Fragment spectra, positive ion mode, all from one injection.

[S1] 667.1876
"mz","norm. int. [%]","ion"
"129.0537","5",""
"147.0648","6","C6H11O4+"
"153.0184","14","C7H5O4+"
"195.0297","4","C9H7O5+"
"273.0759","100","C15H13O5+"
"274.0795","16",""
"315.0858","5","C17H15O6+"
"419.1323","4","C21H23O9+"
"503.1191","7","C24H23O12+"
"521.1279","7","C24H25O13+"
Call: Tentatively 6''-O-Malonylnaringin, CC1OC(OC2C(Oc3cc(O)c4c(c3)OC(c3ccc(O)cc3)CC4=O)OC(COC(=O)CC(=O)O)C(O)C2O)C(O)C(O)C1O or a related isomer (C30H34O17, [M+H]+). RT = 3.0 min.
Possible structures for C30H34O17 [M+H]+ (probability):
  6''-O-Malonylnaringin, CC1OC(OC2C(Oc3cc(O)c4c(c3)OC(c3ccc(O)cc3)CC4=O)OC(COC(=O)CC(=O)O)C(O)C2O)C(O)C(O)C1O, p=34%
  other, p=66%

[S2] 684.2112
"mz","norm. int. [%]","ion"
"127.0402","5",""
"129.0535","5",""
"153.0203","13",""
"177.0544","5","C10H9O3+"
"273.0753","100","C15H13O5+"
"274.0785","10",""
"319.0450","5","C15H11O8+"
"377.0861","74","C18H17O9+"
"378.0877","17",""
"521.1270","7",""
Call: Likely formula C30H34O17 ([M+NH4]+, ion C30H38NO17+). RT = 3.0 min.
Possible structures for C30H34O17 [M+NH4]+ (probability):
  6''-O-Malonylnaringin, CC1OC(OC2C(Oc3cc(O)c4c(c3)OC(c3ccc(O)cc3)CC4=O)OC(COC(=O)CC(=O)O)C(O)C2O)C(O)C(O)C1O, p=11%
  CC1OC(Oc2ccc(C3CC(=O)c4c(O)cc(OC5OC(COC(=O)CC(=O)O)C(O)C(O)C5O)cc4O3)cc2)C(O)C(O)C1O (in silico), p=4%
  other, p=85%

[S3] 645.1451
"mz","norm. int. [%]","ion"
"175.0397","7","C10H7O3+"
"207.0641","12",""
"317.0614","8",""
"325.1049","16","C17H18NaO5+"
"326.1135","8","C17H19NaO5+•"
"329.0836","24","C12H18NaO9+"
"338.0408","10",""
"391.0348","10",""
"409.1081","6","C26H17O5+"
"645.1412","100","precursor"
Call: Likely formula C28H30O16 ([M+Na]+, ion C28H30NaO16+). This scan alone may not settle the call. RT = 3.0 min

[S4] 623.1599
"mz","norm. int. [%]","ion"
"103.0385","4","C4H7O3+"
"127.0395","8","C6H7O3+"
"137.0589","4","C8H9O2+"
"145.0493","11","C6H9O4+"
"175.0769","4",""
"207.0626","5",""
"302.0414","6",""
"317.0657","100","C16H13O7+"
"318.0682","18",""
"623.1620","10","precursor"
Call: Tentatively COc1cc(-c2oc3cc(O)cc(O)c3c(=O)c2OC2OC(COC(=O)CC(C)(O)CC(=O)O)C(O)C(O)C2O)ccc1O or a related isomer (C28H30O16, [M+H]+). RT = 3.0 min.
Possible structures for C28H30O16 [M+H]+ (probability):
  COc1cc(-c2oc3cc(O)cc(O)c3c(=O)c2OC2OC(COC(=O)CC(C)(O)CC(=O)O)C(O)C(O)C2O)ccc1O, p=55%
  other, p=45%

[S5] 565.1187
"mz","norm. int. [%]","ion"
"127.0393","7","C6H7O3+"
"145.0276","7","C9H5O2+"
"175.0746","6","C11H11O2+"
"177.0532","42",""
"207.0645","10","C11H11O4+"
"302.0392","12",""
"317.0649","100","C16H13O7+"
"318.0697","25",""
"319.0764","6",""
"369.1163","6",""
Call: Ion formula probably C25H25O15+. This scan alone may not settle the call. RT = 3.0 min.
Possible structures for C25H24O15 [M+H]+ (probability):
  Isorhamnetin 3-(6''-malonylglucoside), COc1cc(-c2oc3cc(O)cc(O)c3c(=O)c2OC2OC(COC(=O)CC(=O)O)C(O)C(O)C2O)ccc1O, p=9%
  COc1c(-c2ccc(O)c(O)c2)oc2cc(OC3OC(COC(=O)CC(=O)O)C(O)C(O)C3O)cc(O)c2c1=O, p=3%
  other, p=88%

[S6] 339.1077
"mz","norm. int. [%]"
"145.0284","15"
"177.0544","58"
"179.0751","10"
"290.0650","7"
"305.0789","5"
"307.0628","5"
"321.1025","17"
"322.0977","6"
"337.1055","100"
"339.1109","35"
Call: Likely formula C16H18O8 ([M+H]+, ion C16H19O8+). RT = 3.1 min

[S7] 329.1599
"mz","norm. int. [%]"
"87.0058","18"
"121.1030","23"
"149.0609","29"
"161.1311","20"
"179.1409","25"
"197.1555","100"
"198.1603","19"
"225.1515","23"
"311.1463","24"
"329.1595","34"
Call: Ion formula probably C16H25O7+. RT = 3.1 min

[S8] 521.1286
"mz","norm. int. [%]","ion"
"119.0504","7",""
"147.0438","16","C9H7O2+"
"175.0380","24",""
"177.0608","3",""
"179.0706","4","C10H11O3+"
"207.0657","100","C11H11O4+"
"208.0696","8",""
"271.0626","10",""
"498.4965","4",""
"519.1170","5",""
Call: Composition C24H25O13+; not identified further. This scan alone may not settle the call. RT = 3.2 min

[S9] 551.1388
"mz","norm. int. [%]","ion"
"153.0166","26",""
"175.0392","38","C10H7O3+"
"177.0550","13","C10H9O3+"
"207.0662","100","C11H11O4+"
"208.0703","12",""
"303.0844","66",""
"304.0930","11",""
"369.1151","20",""
"370.1240","8",""
"526.9960","14",""
Call: Likely formula C25H26O14 ([M+H]+, ion C25H27O14+). This scan alone may not settle the call. RT = 3.2 min

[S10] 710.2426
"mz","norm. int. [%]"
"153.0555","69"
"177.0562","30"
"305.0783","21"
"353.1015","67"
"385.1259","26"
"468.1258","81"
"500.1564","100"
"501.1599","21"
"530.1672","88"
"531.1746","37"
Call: Fragments with one fitting formula: 153.0555 C8H9O3+. No confident formula. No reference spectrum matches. RT = 3.2 min

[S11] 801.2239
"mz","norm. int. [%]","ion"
"175.0398","33","C10H7O3+"
"207.0663","100","C11H11O4+"
"325.0707","24","C18H13O6+"
"337.0752","13",""
"355.0826","18","C19H15O7+"
"379.0834","15","C21H15O7+"
"439.1093","17","C16H23O14+"
"457.1159","17",""
"784.2227","13","C38H40O18+•"
"801.2245","24","precursor"
Call: Tentatively COc1cc(C=CC(=O)OC2C(c3c(O)c(C4OC(CO)C(O)C(O)C4O)c4oc(-c5ccc(O)cc5)cc(=O)c4c3O)OC(CO)C(O)C2O)cc(OC)c1O or a related isomer (C38H40O19, [M+H]+). RT = 3.2 min.
Possible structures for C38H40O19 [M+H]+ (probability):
  COc1cc(C=CC(=O)OC2C(c3c(O)c(C4OC(CO)C(O)C(O)C4O)c(O)c4c(=O)cc(-c5ccc(O)cc5)oc34)OC(CO)C(O)C2O)cc(OC)c1O, p=14%
  COc1cc(C=CC(=O)OC2C(c3c(O)c(C4OC(CO)C(O)C(O)C4O)c4oc(-c5ccc(O)cc5)cc(=O)c4c3O)OC(CO)C(O)C2O)cc(OC)c1O, p=9%
  other, p=77%

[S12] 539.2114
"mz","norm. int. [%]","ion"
"143.0705","27","C7H11O3+"
"145.0295","18","C9H5O2+"
"173.0949","36",""
"175.0383","51","C10H7O3+"
"205.1230","23","C13H17O2+"
"207.0653","100","C11H11O4+"
"215.1061","24","C14H15O2+"
"233.1176","28","C14H17O3+"
"251.1283","56","C14H19O4+"
"413.1852","24",""
Call: Ion formula probably C26H35O12+. RT = 3.2 min

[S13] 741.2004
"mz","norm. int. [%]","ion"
"145.0264","15","C7H6NaO2+"
"177.0559","39",""
"201.0549","32","C12H9O3+"
"207.0662","23","C11H11O4+"
"305.0816","34","C19H13O4+"
"325.1107","24","C10H22NaO10+"
"337.1058","85",""
"355.1174","100","C20H19O6+"
"356.1261","16","C20H20O6+•"
"385.1219","14",""
Call: Ion formula probably C34H38NaO17+. Another ion of the same compound would help confirm this. RT = 3.2 min

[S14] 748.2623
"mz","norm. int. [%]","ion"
"175.0375","41",""
"177.0558","32","C10H9O3+"
"181.0502","49","C9H9O4+"
"191.0697","45","C11H11O3+"
"209.0814","100","C11H13O4+"
"293.0753","25","C10H15NO9+•"
"301.0774","27","C9H17O11+"
"325.1025","48",""
"385.1361","34","C14H25O12+"
"417.1633","49","C18H27NO10+•"
Call: Ion formula probably C32H46NO19+. This scan alone may not settle the call. RT = 3.2 min

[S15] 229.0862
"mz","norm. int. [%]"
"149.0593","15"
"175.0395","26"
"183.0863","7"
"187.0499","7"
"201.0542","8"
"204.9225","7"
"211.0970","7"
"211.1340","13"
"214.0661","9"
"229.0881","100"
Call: Mass differences fit C2H4 to 201.0542. No confident formula. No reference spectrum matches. RT = 3.3 min

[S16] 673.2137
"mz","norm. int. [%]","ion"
"167.0714","35","C9H11O3+"
"201.0551","41","C12H9O3+"
"213.0558","22","C13H9O3+"
"335.0926","51","C20H15O5+"
"336.0977","14",""
"355.1163","20","C20H19O6+"
"367.1168","75","C21H19O6+"
"385.1277","100","C21H21O7+"
"386.1339","27",""
"547.1765","18",""
Call: Ion formula probably C33H37O15+. RT = 3.3 min

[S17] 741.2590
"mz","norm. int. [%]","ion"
"195.0279","20",""
"207.0686","37",""
"285.0774","100","C16H13O5+"
"286.0776","20",""
"287.0924","77","C16H15O5+"
"322.0888","21","C12H18O10+•"
"355.1251","34","C13H23O11+"
"433.1357","27","C18H25O12+"
"739.2100","25",""
"739.2523","25",""
Call: Ion formula probably C34H45O18+. RT = 3.3 min

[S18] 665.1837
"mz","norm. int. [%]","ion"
"137.0605","4","C8H9O2+"
"177.0558","4","C10H9O3+"
"207.0654","8","C11H11O4+"
"273.0684","3",""
"325.1138","5","C12H21O10+"
"337.1099","8","C11H22NaO10+"
"447.0922","5",""
"662.1815","11",""
"662.6746","8",""
"665.1835","100","precursor"
Call: Composition C32H34NaO14+; not identified further. Another ion of the same compound would help confirm this. RT = 3.3 min

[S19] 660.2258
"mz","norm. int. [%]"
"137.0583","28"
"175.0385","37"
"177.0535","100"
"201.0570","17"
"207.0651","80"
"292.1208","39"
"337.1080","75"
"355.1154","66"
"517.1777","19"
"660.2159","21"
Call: Composition C32H38NO14+; not identified further. This scan alone may not settle the call. RT = 3.4 min

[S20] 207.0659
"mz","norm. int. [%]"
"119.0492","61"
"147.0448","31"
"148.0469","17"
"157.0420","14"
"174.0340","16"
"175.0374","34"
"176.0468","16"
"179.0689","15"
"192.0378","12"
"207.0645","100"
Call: Composition C11H11O4+; not identified further. RT = 3.4 min

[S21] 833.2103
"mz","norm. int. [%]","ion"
"127.0399","17","C6H7O3+"
"163.0804","10",""
"175.0400","10","C10H7O3+"
"177.0540","20","C10H9O3+"
"207.0650","15","C11H11O4+"
"325.1066","12","C19H17O5+"
"339.1149","9",""
"789.2177","35",""
"813.2737","10",""
"833.2129","100","precursor"
Call: Likely formula C36H42O21 ([M+Na]+, ion C36H42NaO21+). Another ion of the same compound would help confirm this. RT = 3.4 min

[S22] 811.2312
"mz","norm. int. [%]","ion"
"189.0382","27",""
"213.0387","27","C9H9O6+"
"273.0748","100","C15H13O5+"
"274.0758","19",""
"375.0899","21",""
"377.1098","18","C15H21O11+"
"393.1042","51","C15H21O12+"
"395.1188","30","C15H23O12+"
"666.1741","29",""
"809.2213","19",""
Call: Ion formula probably C36H43O21+. RT = 3.4 min

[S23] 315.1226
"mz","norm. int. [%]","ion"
"105.0333","18","C7H5O+"
"131.0485","6","C9H7O+"
"149.0607","100","C9H9O2+"
"150.0607","7",""
"151.0663","10",""
"152.0589","6",""
"253.0386","5",""
"287.0773","5",""
"287.0993","4",""
"288.0117","7",""
Call: Tentatively Diethylene glycol dibenzoate, O=C(OCCOCCOC(=O)c1ccccc1)c1ccccc1 or a related isomer (C18H18O5, [M+H]+). This scan alone may not settle the call. RT = 3.5 min.
Possible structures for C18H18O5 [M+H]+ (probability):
  Diethylene glycol dibenzoate, O=C(OCCOCCOC(=O)c1ccccc1)c1ccccc1, p=39%
  other, p=61%

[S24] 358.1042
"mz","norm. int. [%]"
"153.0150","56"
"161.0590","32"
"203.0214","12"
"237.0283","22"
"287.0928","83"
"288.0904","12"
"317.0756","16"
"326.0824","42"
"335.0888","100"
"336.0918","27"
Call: Reads as metal adduct ion. RT = 3.5 min

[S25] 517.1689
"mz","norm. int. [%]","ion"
"201.0548","47","C12H9O3+"
"290.0601","26",""
"305.0799","40","C19H13O4+"
"319.0953","19","C20H15O4+"
"322.0876","23",""
"325.1040","20",""
"337.1070","100","C20H17O5+"
"338.1123","19",""
"355.1157","83",""
"517.1676","30","precursor"
Call: Composition C26H29O11+; not identified further. This scan alone may not settle the call. RT = 3.5 min

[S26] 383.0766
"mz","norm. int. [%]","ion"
"77.0396","4",""
"105.0331","100","C7H5O+"
"107.0375","3",""
"177.0553","4","C10H9O3+"
"270.0735","4",""
"333.9579","4",""
"335.0779","3",""
"351.4132","5",""
"367.1204","9",""
"367.2715","5",""
Call: Ion formula probably C20H15O8+. RT = 3.6 min.
Possible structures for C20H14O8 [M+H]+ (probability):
  (4,5-diacetyloxy-2-oxochromen-3-yl) benzoate, CC(=O)Oc1cccc2oc(=O)c(OC(=O)c3ccccc3)c(OC(C)=O)c12, p=14%
  (4,8-diacetyloxy-2-oxochromen-3-yl) benzoate, CC(=O)Oc1c(OC(=O)c2ccccc2)c(=O)oc2c(OC(C)=O)cccc12, p=11%
  (3,7-diacetyloxy-2-oxochromen-4-yl) benzoate, CC(=O)Oc1ccc2c(OC(=O)c3ccccc3)c(OC(C)=O)c(=O)oc2c1, p=10%
  (3,8-diacetyloxy-2-oxochromen-4-yl) benzoate, CC(=O)Oc1c(OC(=O)c2ccccc2)c2cccc(OC(C)=O)c2oc1=O, p=8%
  (4,7-diacetyloxy-2-oxochromen-3-yl) benzoate, CC(=O)Oc1ccc2c(OC(C)=O)c(OC(=O)c3ccccc3)c(=O)oc2c1, p=8%
  other, p=49%

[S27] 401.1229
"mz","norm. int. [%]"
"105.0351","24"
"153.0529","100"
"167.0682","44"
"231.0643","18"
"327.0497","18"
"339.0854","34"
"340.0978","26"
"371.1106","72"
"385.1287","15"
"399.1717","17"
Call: No confident formula. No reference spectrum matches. RT = 3.7 min

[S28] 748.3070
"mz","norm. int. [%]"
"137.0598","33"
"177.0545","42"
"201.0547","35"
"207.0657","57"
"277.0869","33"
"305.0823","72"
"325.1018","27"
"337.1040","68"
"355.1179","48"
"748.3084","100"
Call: Ranked ion formulas (unconfirmed): C39H46N3O12+ (92% of fragment height). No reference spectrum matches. RT = 3.7 min

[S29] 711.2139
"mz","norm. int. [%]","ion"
"175.0400","7","C10H7O3+"
"207.0653","21","C11H11O4+"
"355.1126","11","C27H15O+"
"357.0569","8",""
"375.0717","38","C18H15O9+"
"376.0723","8",""
"390.0949","9",""
"405.1174","100","C20H21O9+"
"406.1212","20",""
"711.2148","27","precursor"
Call: Likely formula C32H38O18 ([M+H]+, ion C32H39O18+). RT = 3.7 min

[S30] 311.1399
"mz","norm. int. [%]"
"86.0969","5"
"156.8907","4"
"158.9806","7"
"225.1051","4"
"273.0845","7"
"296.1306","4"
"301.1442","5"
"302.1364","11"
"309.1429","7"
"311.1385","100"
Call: Ion formula probably C18H19N2O3+. This scan alone may not settle the call. RT = 3.8 min

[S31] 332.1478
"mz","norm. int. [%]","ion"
"114.0896","17",""
"149.0606","100","C9H9O2+"
"160.0027","7",""
"197.0627","9",""
"209.0941","7",""
"271.0318","6",""
"294.1476","7",""
"296.1317","14",""
"303.1530","19",""
"328.0781","9",""
Call: [M+NH4]+ of C18H18O5; best candidate, uncertain: Diethylene glycol dibenzoate, O=C(OCCOCCOC(=O)c1ccccc1)c1ccccc1. This scan alone may not settle the call. RT = 3.8 min.
Possible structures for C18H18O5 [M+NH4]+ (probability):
  Diethylene glycol dibenzoate, O=C(OCCOCCOC(=O)c1ccccc1)c1ccccc1, p=62%
  other, p=38%

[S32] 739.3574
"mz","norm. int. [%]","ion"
"155.0818","9","C7H11N2O2+"
"159.0931","17",""
"195.1132","10","C10H15N2O2+"
"256.1493","11",""
"309.1538","8",""
"309.1937","9",""
"355.1163","11",""
"398.2278","7","C19H32N3O6+"
"642.2988","13",""
"739.3577","100","precursor"
Call: Ion formula probably C39H47N8O7+. This scan alone may not settle the call. RT = 3.9 min

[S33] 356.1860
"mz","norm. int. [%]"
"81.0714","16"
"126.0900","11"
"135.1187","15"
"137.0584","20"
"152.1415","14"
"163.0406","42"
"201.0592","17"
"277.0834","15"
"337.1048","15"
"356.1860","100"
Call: Ion formula probably C21H26NO4+. RT = 3.9 min

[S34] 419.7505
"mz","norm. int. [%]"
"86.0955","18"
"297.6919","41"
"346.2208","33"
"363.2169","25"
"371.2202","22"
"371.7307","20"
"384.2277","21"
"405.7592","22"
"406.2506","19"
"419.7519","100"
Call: No confident formula. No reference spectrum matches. RT = 3.9 min

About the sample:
Species: Citrus sinensis
MS platform: maXis 4G
Preparation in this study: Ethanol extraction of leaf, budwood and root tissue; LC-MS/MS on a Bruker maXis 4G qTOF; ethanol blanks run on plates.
Disease rating: 4
Health: Sick
Setting: orchard grove
Strain: Ruby Red scion
Material: Budwood
Genotype: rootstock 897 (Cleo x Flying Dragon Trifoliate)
Extract: ethanol
Data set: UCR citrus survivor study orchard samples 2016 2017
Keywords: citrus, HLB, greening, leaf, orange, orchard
